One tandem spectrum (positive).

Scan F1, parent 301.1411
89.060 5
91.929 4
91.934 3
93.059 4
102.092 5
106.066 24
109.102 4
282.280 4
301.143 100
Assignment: Ion formula C18H21O4+; adduct and structure open. Possibly formed in the source. Retention time: 3.6 min.

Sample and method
Sample origin: Homo sapiens
Acquired on: Q-Exactive
Study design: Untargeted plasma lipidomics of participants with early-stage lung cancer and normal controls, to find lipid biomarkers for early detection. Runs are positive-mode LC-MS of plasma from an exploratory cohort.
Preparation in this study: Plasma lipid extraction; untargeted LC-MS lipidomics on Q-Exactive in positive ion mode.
Material: plasma
Method: positive mode LC-MS, Q-Exactive
Clinical group: normal control
Dataset: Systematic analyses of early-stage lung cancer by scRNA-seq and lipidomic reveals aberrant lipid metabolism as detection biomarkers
